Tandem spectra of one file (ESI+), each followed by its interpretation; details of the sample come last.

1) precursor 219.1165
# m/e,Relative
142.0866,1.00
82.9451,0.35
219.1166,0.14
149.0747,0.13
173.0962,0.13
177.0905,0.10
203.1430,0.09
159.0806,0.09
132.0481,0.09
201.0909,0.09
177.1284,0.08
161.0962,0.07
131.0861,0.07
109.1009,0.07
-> Tentative composition C9H19N2O2S+. This spectrum alone may not be enough to confirm it. Confidence 0.76. Observed at 5.3 min.
Chance of each structure for C9H18N2O2S [M+H]+: N-[3-oxo-3-(2-sulfanylethylamino)propyl]butanamide, CCCC(=O)NCCC(=O)NCCS, p=42% | not listed, p=58%
Fragment ions: m/z 109.1009 C8H13+ | m/z 132.0481 C5H10NOS+ (C4H9NO lost) | m/z 142.0866 C7H12NO2+ (C2H7NS lost) | m/z 149.0747 C5H13N2OS+ (C4H6O lost) | m/z 219.1166 precursor

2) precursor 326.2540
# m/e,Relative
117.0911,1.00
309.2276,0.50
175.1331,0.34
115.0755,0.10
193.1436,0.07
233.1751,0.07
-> [M+NH4]+ of C15H32O6; a weak lead is PPG (5), CC(O)COC(C)COC(C)COC(C)COC(C)CO or something close to it. Likely class: Organooxygen compounds. Confidence 0.57. Observed at 5.3 min.
Chance of each structure for C15H32O6 [M+NH4]+: PPG (5), CC(O)COC(C)COC(C)COC(C)COC(C)CO, p=33% | OCCCOCCCOCCCOCCCOCCCO, p=22% | CC(O)COCC(C)OCC(C)OCC(C)OCC(C)O (in silico), p=6% | CC(O)COC(C)COCC(C)OCC(C)OCC(C)O, p=4% | CC(O)COCC(C)OC(C)COCC(C)OC(C)CO, p=3% | not listed, p=32%
Fragment ions: m/z 115.0755 C6H11O2+ | m/z 117.0911 C6H13O2+ | m/z 175.1331 C9H19O3+ | m/z 193.1436 C9H21O4+ | m/z 233.1751 C12H25O4+ (C3H11NO2 lost) | m/z 309.2276 C15H33O6+ (NH3 lost)

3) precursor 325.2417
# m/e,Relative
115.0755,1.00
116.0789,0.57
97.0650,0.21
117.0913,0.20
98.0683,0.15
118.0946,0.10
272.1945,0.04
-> Ion C15H34NO6+, likely [M+NH4]+ of C15H30O6; structure open. The selected precursor is its M+1 isotope peak. Confidence 0.91. Observed at 5.4 min.

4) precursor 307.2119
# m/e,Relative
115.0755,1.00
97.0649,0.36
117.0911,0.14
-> Ion C15H31O6+, likely [M+H]+ of C15H30O6; structure open. Confidence 0.81. Observed at 5.4 min.
Fragment ions: m/z 97.0649 C6H9O+ | m/z 115.0755 C6H11O2+ | m/z 117.0911 C6H13O2+

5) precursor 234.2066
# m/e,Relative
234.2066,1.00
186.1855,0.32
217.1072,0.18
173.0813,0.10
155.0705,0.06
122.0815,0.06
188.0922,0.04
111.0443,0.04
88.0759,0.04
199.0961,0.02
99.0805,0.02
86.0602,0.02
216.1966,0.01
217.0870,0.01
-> Tentatively N,N-bis(2-hydroxyethyl)octan-1-amine oxide, CCCCCCCC[N+]([O-])(CCO)CCO (C12H27NO3, [M+H]+). Observed at 5.4 min.

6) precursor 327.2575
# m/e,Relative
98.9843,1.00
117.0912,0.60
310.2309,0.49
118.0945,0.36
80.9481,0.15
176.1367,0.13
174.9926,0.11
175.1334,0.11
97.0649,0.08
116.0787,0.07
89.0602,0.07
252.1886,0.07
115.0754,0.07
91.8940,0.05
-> Tentative composition C15H36NO6+. The selected precursor is its M+1 isotope peak. Observed at 5.4 min.

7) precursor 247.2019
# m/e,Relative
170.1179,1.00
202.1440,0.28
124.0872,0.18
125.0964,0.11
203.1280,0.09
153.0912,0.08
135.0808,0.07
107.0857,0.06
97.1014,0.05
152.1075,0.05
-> Tentative composition C12H27N2O3+. Confidence 0.63. Observed at 5.4 min.
Fragment ions: m/z 97.1014 C7H13+ | m/z 107.0857 C8H11+ | m/z 125.0964 C8H13O+ | m/z 135.0808 C9H11O+ | m/z 152.1075 C9H14NO+ (C3H13NO2 lost) | m/z 170.1179 C9H16NO2+ (C3H11NO lost) | m/z 202.1440 C10H20NO3+ (C2H7N lost)

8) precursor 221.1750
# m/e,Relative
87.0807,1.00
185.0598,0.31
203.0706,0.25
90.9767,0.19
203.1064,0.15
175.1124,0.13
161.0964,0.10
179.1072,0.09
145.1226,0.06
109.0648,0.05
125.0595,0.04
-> Ion C11H25O4+, likely [M+H]+ of C11H24O4; structure open. Observed at 5.4 min.

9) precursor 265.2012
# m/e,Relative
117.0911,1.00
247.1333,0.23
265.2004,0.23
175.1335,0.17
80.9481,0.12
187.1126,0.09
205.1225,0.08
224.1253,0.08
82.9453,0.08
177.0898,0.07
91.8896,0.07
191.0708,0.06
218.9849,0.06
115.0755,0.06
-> Tentative composition C13H29O5+. Confidence 0.55. Observed at 5.5 min.
Fragment ions: m/z 115.0755 C6H11O2+ | m/z 117.0911 C6H13O2+ | m/z 175.1335 C9H19O3+ (C4H10O2 lost) | m/z 265.2004 precursor

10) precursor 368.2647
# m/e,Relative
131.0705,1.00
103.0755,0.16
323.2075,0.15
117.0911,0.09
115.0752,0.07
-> Tentative composition C17H38NO7+. Confidence 0.75. Observed at 5.5 min.
Fragment ions: m/z 103.0755 C5H11O2+ | m/z 115.0752 C6H11O2+ | m/z 117.0911 C6H13O2+ | m/z 131.0705 C6H11O3+ | m/z 323.2075 C15H31O7+ (C2H7N lost)

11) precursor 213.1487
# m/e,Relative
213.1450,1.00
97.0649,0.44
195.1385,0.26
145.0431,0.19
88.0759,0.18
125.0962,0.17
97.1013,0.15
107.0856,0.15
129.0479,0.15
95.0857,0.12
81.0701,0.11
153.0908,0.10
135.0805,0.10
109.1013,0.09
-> Precursor loses H2O to 195.1385. Fragments with one fitting formula: 125.0962 C8H13O+, 109.1013 C8H13+, 107.0856 C8H11+, 97.1013 C7H13+, 97.0649 C6H9O+, 95.0857 C7H11+, 81.0701 C6H9+. Observed at 5.5 min.

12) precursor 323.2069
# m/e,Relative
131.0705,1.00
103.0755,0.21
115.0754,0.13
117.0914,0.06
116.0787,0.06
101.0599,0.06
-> Ion C15H31O7+, likely [M+H]+ of C15H30O7; structure open. Confidence 0.79. Observed at 5.6 min.
Fragment ions: m/z 101.0599 C5H9O2+ | m/z 103.0755 C5H11O2+ | m/z 115.0754 C6H11O2+ | m/z 117.0914 C6H13O2+ | m/z 131.0705 C6H11O3+

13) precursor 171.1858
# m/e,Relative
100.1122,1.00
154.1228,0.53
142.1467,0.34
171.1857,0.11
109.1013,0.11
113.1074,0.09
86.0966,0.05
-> Ion C10H23N2+, likely [M+H]+ of C10H22N2; structure open. Confidence 0.86. Observed at 5.6 min.
Fragment ions: m/z 86.0966 C5H12N+ (C5H11N lost) | m/z 100.1122 C6H14N+ (C4H9N lost) | m/z 113.1074 C6H13N2+ (C4H10 lost) | m/z 171.1857 precursor

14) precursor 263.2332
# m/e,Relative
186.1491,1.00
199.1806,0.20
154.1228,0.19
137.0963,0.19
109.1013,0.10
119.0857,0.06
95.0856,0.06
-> Tentative formulas, best first: C13H31N2O3+ 0.62. If right, neutral C13H30N2O3, [M+H]+. If C13H31N2O3+: peaks explained: 199.1806 C11H23N2O+, 186.1491 C10H20NO2+, 137.0963 C9H13O+, 119.0857 C9H11+, 109.1013 C8H13+, 95.0856 C7H11+. Observed at 5.7 min.

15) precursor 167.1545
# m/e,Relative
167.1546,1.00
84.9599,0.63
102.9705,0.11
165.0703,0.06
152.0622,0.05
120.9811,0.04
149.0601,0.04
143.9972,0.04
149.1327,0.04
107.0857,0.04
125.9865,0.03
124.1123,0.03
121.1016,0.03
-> Tentative composition C10H19N2+. This spectrum alone may not be enough to confirm it. Observed at 5.8 min.

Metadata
Source given for the study: Ocean Environmental Samples
Acquired on: Q Exactive
This injection: method: Q Exactive
Dataset: 220420 EcoHABMBARI0421 EnvMetabOrbi
Keywords: Ocean
